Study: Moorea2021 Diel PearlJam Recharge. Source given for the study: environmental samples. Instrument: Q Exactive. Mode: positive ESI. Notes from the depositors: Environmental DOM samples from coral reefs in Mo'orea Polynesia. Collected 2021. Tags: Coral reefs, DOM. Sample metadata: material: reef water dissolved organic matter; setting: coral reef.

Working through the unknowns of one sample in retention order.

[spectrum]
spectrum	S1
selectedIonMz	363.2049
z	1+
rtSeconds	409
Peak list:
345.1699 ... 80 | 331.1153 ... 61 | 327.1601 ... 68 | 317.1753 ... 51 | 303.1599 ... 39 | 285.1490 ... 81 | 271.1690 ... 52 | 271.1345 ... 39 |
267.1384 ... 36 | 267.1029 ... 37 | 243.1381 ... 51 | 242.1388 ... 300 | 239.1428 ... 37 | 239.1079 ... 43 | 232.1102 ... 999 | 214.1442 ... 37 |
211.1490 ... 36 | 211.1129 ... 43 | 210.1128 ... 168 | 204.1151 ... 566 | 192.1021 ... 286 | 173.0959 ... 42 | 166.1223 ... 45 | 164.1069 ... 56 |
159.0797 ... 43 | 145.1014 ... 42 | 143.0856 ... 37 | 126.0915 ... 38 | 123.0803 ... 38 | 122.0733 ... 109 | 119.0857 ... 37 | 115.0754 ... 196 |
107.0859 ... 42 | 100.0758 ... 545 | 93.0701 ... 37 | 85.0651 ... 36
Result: Small ions: 164.1069 C10H14NO+, 115.0754 C6H11O2+, 100.0758 C5H10NO+.

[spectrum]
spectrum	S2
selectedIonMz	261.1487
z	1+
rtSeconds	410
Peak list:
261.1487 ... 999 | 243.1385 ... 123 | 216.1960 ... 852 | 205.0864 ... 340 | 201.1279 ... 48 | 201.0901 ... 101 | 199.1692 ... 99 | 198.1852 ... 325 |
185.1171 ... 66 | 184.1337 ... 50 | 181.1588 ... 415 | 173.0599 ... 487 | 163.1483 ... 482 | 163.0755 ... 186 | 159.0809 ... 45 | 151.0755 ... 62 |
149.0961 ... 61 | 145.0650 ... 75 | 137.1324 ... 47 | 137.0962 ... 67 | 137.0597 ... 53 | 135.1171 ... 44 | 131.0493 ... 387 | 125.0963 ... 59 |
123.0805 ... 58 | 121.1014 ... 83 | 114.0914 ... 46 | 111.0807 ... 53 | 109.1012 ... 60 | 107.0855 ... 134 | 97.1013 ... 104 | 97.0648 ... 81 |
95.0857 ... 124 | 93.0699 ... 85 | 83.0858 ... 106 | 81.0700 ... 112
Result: Composition C16H21O3+; not identified further. Estimated probability 0.99.
Peak assignments: 81.0700 C6H9+; 83.0858 C6H11+; 93.0699 C7H9+; 95.0857 C7H11+; 97.0648 C6H9O+; 97.1013 C7H13+; 107.0855 C8H11+; 109.1012 C8H13+; 111.0807 C7H11O+; 121.1014 C9H13+; 123.0805 C8H11O+; 125.0963 C8H13O+; 131.0493 C9H7O+; 135.1171 C10H15+; 137.0597 C8H9O2+; 137.0962 C9H13O+; 137.1324 C10H17+; 145.0650 C10H9O+; 149.0961 C10H13O+; 151.0755 C9H11O2+; 159.0809 C11H11O+; 163.0755 C10H11O2+ (C6H10O lost); 163.1483 C12H19+ (C4H2O3 lost); 173.0599 C11H9O2+ (C5H12O lost); 185.1171 C10H17O3+ (C6H4 lost); 201.1279 C14H17O+ (C2H4O2 lost); 205.0864 C12H13O3+ (C4H8 lost); 243.1385 C16H19O2+ (H2O lost); 261.1487 C16H21O3+ (precursor)

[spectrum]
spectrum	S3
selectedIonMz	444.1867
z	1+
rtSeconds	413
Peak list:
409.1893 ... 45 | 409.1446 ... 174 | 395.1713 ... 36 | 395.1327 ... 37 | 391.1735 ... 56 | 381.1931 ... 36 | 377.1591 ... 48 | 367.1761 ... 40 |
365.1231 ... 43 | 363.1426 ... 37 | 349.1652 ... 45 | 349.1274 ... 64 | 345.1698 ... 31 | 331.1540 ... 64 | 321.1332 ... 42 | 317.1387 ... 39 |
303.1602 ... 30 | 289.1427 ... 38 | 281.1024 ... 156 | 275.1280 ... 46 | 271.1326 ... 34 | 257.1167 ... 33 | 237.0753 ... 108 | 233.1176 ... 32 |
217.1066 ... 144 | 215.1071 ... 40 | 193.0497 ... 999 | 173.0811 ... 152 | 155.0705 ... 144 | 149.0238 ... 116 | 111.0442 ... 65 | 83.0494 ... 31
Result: C20H30NO10+; most likely C20H26O10 as [M+NH4]+. No structure assigned. This ion alone may not settle the call. Estimated probability 0.78.
Peak assignments: 111.0442 C6H7O2+; 149.0238 C8H5O3+; 155.0705 C8H11O3+; 173.0811 C8H13O4+; 193.0497 C10H9O4+; 215.1071 C14H15O2+; 217.1066 C10H17O5+; 237.0753 C12H13O5+; 275.1280 C16H19O4+; 281.1024 C14H17O6+; 321.1332 C17H21O6+; 331.1540 C19H23O5+; 349.1652 C19H25O6+ (CH5NO4 lost); 365.1231 C18H21O8+ (C2H9NO2 lost); 367.1761 C19H27O7+ (CH3NO3 lost)

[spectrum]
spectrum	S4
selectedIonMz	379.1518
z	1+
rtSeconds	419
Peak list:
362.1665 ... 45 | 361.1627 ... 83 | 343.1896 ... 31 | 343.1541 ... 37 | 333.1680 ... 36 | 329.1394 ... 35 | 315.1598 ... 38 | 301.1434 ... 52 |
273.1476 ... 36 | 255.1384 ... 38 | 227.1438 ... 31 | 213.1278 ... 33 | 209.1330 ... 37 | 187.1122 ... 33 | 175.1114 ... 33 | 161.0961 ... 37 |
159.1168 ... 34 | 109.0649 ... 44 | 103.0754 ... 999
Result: Small ions: 103.0754 C5H11O2+. Formula candidates: C21H24NaO5+, score 0.13.

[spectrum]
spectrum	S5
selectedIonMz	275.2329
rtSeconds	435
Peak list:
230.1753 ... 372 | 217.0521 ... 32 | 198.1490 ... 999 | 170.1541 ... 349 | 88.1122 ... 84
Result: Best ion formula, uncertain: C14H31N2O3+. Estimated probability 0.82.
Peak assignments: 88.1122 C5H14N+; 170.1541 C10H20NO+; 198.1490 C11H20NO2+ (C3H11NO lost); 230.1753 C12H24NO3+ (C2H7N lost)
Structure candidates for C14H27NO3 [M+NH4]+, most likely first: 0.42 7-(heptylamino)-7-oxoheptanoic acid, CCCCCCCNC(=O)CCCCCC(=O)O; 0.07 8-(hexylamino)-8-oxooctanoic acid, CCCCCCNC(=O)CCCCCCC(=O)O; 0.51 something else

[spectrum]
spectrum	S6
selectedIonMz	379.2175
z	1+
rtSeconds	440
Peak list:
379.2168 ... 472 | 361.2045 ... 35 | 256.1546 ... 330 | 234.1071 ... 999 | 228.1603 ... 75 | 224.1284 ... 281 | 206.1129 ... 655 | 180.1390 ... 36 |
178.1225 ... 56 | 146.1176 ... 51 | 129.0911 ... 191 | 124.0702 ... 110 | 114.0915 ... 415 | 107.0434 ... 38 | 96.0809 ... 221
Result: Small ions: 146.1176 C7H16NO2+, 129.0911 C7H13O2+, 114.0915 C6H12NO+, 96.0809 C6H10N+.

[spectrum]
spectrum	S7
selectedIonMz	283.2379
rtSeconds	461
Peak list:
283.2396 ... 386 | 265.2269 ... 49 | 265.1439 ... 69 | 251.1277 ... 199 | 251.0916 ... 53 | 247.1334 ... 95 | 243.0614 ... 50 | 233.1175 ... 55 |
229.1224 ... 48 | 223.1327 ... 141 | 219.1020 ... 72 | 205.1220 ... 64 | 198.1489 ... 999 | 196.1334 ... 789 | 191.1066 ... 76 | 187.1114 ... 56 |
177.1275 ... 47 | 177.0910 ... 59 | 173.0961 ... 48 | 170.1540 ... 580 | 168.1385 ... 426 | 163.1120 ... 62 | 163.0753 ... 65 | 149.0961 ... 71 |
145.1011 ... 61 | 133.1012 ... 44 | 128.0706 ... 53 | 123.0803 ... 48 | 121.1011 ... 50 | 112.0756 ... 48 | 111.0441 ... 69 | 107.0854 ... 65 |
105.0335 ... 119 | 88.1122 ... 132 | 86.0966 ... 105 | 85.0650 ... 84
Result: C16H31N2O2+; most likely C16H30N2O2 as [M+H]+. No structure assigned. Estimated probability 0.87.
Peak assignments: 85.0650 C5H9O+; 86.0966 C5H12N+; 88.1122 C5H14N+; 105.0335 C7H5O+; 107.0854 C8H11+; 111.0441 C6H7O2+; 112.0756 C6H10NO+; 121.1011 C9H13+; 123.0803 C8H11O+; 128.0706 C6H10NO2+; 133.1012 C10H13+; 145.1011 C11H13+; 149.0961 C10H13O+; 168.1385 C10H18NO+; 170.1540 C10H20NO+; 196.1334 C11H18NO2+ (C5H13N lost); 198.1489 C11H20NO2+ (C5H11N lost); 265.2269 C16H29N2O+ (H2O lost); 283.2396 C16H31N2O2+ (precursor)

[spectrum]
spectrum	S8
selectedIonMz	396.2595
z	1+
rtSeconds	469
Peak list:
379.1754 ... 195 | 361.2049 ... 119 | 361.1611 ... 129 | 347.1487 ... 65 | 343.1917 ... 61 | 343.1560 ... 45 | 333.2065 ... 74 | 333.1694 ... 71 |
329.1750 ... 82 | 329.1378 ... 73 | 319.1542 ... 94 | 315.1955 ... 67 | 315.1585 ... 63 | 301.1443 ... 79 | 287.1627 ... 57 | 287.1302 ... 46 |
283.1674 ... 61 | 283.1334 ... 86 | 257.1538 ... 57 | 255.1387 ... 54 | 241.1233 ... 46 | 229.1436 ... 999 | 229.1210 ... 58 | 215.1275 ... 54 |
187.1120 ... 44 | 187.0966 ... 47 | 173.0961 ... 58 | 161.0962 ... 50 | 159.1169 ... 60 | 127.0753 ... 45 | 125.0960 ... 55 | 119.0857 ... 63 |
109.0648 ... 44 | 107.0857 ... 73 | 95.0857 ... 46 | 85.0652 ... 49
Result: Composition C18H38NO8+; not identified further. Some main peaks are unassigned, so the spectrum may be mixed.

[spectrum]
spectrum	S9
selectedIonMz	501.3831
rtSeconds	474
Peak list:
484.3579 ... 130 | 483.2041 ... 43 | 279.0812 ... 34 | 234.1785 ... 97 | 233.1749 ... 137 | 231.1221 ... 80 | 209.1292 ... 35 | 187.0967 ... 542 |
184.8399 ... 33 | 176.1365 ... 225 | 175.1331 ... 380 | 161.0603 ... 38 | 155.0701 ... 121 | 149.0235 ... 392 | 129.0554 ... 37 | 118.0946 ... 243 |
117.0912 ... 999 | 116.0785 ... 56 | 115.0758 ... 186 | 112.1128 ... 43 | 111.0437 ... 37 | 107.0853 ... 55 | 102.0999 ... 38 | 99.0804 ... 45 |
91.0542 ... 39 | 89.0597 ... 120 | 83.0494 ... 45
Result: Likely PPG (8), CC(O)COC(C)COC(C)COC(C)COC(C)COC(C)COC(C)COC(C)CO (C24H50O9, [M+NH4]+). Class: Organooxygen compounds. What was isolated is the M+1 isotope of that ion. Estimated probability 0.72.

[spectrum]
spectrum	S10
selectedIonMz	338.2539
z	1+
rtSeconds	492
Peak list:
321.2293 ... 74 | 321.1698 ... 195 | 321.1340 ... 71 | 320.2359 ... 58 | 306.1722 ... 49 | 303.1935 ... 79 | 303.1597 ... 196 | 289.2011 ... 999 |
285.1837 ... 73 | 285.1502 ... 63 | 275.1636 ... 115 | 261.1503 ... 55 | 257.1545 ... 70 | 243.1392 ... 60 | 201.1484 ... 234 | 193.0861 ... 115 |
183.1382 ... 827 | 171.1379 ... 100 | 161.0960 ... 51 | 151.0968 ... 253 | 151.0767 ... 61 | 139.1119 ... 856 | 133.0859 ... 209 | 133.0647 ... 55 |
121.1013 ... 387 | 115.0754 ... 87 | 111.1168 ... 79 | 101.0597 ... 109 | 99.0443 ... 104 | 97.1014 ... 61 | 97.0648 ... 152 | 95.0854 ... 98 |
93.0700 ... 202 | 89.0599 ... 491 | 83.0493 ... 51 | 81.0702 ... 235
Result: Formula candidates: C16H36NO6+, score 0.83. Top candidate: [M+NH4]+ of C16H32O6. Under C16H36NO6+: main product ions: 289.2011 C15H29O5+, 183.1382 C11H19O2+, 171.1379 C10H19O2+, 161.0960 C11H13O+, 151.0968 C6H15O4+, 139.1119 C9H15O+, 133.0859 C6H13O3+, 133.0647 C9H9O+, 121.1013 C9H13+, 115.0754 C6H11O2+, 111.1168 C8H15+, 101.0597 C5H9O2+, 99.0443 C5H7O2+, 97.1014 C7H13+, 97.0648 C6H9O+, 95.0854 C7H11+, 93.0700 C7H9+, 89.0599 C4H9O2+, 83.0493 C5H7O+, 81.0702 C6H9+.

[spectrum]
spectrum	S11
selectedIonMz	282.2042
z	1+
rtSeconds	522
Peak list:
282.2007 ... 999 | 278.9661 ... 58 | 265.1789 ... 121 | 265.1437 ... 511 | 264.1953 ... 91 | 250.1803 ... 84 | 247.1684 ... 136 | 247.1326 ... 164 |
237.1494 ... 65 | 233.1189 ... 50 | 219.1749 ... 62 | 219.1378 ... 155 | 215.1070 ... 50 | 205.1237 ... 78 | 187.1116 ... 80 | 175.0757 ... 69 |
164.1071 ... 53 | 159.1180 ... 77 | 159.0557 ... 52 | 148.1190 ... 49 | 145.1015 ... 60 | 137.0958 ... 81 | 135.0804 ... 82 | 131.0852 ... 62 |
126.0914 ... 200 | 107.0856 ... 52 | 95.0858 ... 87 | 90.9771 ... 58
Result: Losses from the precursor: NH3 to 265.1789. Small ions: 137.0958 C9H13O+.

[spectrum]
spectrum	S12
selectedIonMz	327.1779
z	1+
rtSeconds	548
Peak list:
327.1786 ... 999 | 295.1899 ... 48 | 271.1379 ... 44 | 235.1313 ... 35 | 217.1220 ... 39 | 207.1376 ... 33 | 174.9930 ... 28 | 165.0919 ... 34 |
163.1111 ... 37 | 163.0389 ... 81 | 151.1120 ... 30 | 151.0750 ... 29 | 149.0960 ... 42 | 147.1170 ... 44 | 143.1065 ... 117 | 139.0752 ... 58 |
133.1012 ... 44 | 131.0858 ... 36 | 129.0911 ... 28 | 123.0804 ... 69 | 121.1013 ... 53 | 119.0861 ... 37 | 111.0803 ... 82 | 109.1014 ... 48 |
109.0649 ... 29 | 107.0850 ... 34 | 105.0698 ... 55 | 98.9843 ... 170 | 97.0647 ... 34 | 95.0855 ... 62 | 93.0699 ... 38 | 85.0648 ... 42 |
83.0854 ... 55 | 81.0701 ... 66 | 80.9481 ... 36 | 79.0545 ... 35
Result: C15H28NaO6+; most likely C15H28O6 as [M+Na]+. No structure assigned. This ion alone may not settle the call. Estimated probability 0.88.
Peak assignments: 79.0545 C6H7+; 81.0701 C6H9+; 83.0854 C6H11+; 85.0648 C5H9O+; 93.0699 C7H9+; 95.0855 C7H11+; 97.0647 C6H9O+; 105.0698 C8H9+; 107.0850 C8H11+; 109.0649 C7H9O+; 109.1014 C8H13+; 111.0803 C7H11O+; 119.0861 C9H11+; 121.1013 C9H13+; 123.0804 C8H11O+; 129.0911 C7H13O2+; 131.0858 C10H11+; 133.1012 C10H13+; 139.0752 C8H11O2+; 143.1065 C8H15O2+; 147.1170 C11H15+; 149.0960 C10H13O+; 151.0750 C9H11O2+; 151.1120 C10H15O+; 163.1111 C11H15O+; 165.0919 C10H13O2+; 207.1376 C13H19O2+; 217.1220 C14H17O2+; 235.1313 C12H20NaO3+ (C3H8O3 lost); 327.1786 C15H28NaO6+ (precursor)

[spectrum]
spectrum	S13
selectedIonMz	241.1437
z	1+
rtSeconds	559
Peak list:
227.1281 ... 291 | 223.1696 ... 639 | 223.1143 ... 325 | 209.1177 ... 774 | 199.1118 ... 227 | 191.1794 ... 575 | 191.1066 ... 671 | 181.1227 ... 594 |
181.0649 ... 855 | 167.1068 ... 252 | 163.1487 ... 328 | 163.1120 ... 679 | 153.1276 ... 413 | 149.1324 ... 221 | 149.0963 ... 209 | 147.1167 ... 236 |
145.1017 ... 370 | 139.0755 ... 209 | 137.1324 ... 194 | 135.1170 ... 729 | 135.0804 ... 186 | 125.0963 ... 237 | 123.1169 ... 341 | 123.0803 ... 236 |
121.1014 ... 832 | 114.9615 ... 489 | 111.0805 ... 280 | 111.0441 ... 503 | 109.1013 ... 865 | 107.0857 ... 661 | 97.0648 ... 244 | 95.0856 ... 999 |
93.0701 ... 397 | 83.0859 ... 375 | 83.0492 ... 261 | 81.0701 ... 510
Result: C13H21O4+; most likely C13H20O4 as [M+H]+. No structure assigned. Estimated probability 0.76.
Peak assignments: 81.0701 C6H9+; 83.0492 C5H7O+; 83.0859 C6H11+; 93.0701 C7H9+; 95.0856 C7H11+; 97.0648 C6H9O+; 107.0857 C8H11+; 109.1013 C8H13+; 111.0441 C6H7O2+; 111.0805 C7H11O+; 121.1014 C9H13+; 123.0803 C8H11O+; 123.1169 C9H15+; 125.0963 C8H13O+; 135.0804 C9H11O+; 135.1170 C10H15+; 137.1324 C10H17+; 139.0755 C8H11O2+; 145.1017 C11H13+ (C2H8O4 lost); 147.1167 C11H15+ (C2H6O4 lost); 149.0963 C10H13O+ (C3H8O3 lost); 149.1324 C11H17+ (C2H4O4 lost); 153.1276 C10H17O+ (C3H4O3 lost); 163.1120 C11H15O+ (C2H6O3 lost); 163.1487 C12H19+ (CH2O4 lost); 167.1068 C10H15O2+ (C3H6O2 lost); 181.1227 C11H17O2+ (C2H4O2 lost); 191.1066 C12H15O2+ (CH6O2 lost); 209.1177 C12H17O3+ (CH4O lost); 227.1281 C12H19O4+ (CH2 lost)
Structure candidates for C13H20O4 [M+H]+, most likely first: 0.09 methyl 7-(2-methyl-5-oxo-2H-furan-4-yl)heptanoate, COC(=O)CCCCCCC1=CC(C)OC1=O; 0.07 CCCCCCC1OC(=O)C(C)=C1C(=O)OC (in silico); 0.84 something else

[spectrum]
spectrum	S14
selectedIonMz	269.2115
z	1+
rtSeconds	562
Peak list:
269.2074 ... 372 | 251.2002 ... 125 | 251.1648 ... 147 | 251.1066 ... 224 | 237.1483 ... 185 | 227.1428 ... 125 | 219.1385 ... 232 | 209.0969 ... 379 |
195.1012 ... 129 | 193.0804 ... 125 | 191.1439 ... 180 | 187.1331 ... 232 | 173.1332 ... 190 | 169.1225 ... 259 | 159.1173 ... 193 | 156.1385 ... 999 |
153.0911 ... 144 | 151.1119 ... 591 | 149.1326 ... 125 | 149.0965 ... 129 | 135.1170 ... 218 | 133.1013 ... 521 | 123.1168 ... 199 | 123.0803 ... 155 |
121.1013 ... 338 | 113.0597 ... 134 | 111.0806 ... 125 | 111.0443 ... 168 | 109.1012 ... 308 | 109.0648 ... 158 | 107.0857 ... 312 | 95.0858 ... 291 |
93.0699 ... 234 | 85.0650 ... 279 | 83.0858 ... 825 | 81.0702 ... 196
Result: Composition C16H29O3+; not identified further. A better scan would help confirm this. Estimated probability 0.92.
Peak assignments: 81.0702 C6H9+; 83.0858 C6H11+; 85.0650 C5H9O+; 93.0699 C7H9+; 95.0858 C7H11+; 107.0857 C8H11+; 109.0648 C7H9O+; 109.1012 C8H13+; 111.0443 C6H7O2+; 111.0806 C7H11O+; 113.0597 C6H9O2+; 121.1013 C9H13+; 123.0803 C8H11O+; 123.1168 C9H15+; 133.1013 C10H13+; 135.1170 C10H15+; 149.1326 C11H17+; 151.1119 C10H15O+; 153.0911 C9H13O2+; 169.1225 C10H17O2+; 173.1332 C13H17+ (C3H12O3 lost); 187.1331 C10H19O3+ (C6H10 lost); 191.1439 C13H19O+ (C3H10O2 lost); 251.2002 C16H27O2+ (H2O lost)

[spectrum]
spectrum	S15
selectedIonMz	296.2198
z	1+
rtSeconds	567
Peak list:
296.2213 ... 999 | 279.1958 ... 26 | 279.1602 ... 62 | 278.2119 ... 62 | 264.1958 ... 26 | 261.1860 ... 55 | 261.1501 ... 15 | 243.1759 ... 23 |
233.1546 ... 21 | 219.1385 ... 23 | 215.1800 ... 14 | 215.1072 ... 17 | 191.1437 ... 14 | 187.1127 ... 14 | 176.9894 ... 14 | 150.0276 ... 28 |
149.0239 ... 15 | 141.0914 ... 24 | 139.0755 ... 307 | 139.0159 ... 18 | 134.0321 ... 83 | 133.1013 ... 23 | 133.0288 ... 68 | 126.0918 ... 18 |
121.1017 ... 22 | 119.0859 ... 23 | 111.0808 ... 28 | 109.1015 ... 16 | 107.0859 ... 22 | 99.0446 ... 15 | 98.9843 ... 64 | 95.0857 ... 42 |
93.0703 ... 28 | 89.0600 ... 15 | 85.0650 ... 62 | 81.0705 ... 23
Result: Small ions: 95.0857 C7H11+, 93.0703 C7H9+, 85.0650 C5H9O+.

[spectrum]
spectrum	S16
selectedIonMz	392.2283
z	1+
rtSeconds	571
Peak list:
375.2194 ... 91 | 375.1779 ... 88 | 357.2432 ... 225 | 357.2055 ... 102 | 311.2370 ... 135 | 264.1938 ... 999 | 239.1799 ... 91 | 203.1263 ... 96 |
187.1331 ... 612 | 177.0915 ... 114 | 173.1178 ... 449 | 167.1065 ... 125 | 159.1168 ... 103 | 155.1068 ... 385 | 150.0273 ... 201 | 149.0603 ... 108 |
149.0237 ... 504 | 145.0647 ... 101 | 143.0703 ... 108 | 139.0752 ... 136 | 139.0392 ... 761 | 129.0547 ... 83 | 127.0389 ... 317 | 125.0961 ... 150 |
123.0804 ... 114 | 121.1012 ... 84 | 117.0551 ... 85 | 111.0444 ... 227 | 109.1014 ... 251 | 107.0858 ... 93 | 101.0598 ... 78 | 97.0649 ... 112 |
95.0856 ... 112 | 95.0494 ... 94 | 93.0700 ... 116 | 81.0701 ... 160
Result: Best ion formula, uncertain: C18H34NO8+. Estimated probability 0.57.
Peak assignments: 81.0701 C6H9+; 93.0700 C7H9+; 95.0494 C6H7O+; 95.0856 C7H11+; 97.0649 C6H9O+; 101.0598 C5H9O2+; 107.0858 C8H11+; 109.1014 C8H13+; 111.0444 C6H7O2+; 117.0551 C5H9O3+; 121.1012 C9H13+; 123.0804 C8H11O+; 125.0961 C8H13O+; 127.0389 C6H7O3+; 129.0547 C6H9O3+; 139.0392 C7H7O3+; 139.0752 C8H11O2+; 143.0703 C7H11O3+; 145.0647 C10H9O+; 149.0237 C8H5O3+; 149.0603 C9H9O2+; 155.1068 C9H15O2+; 159.1168 C12H15+; 167.1065 C10H15O2+; 173.1178 C9H17O3+; 177.0915 C11H13O2+; 187.1331 C10H19O3+
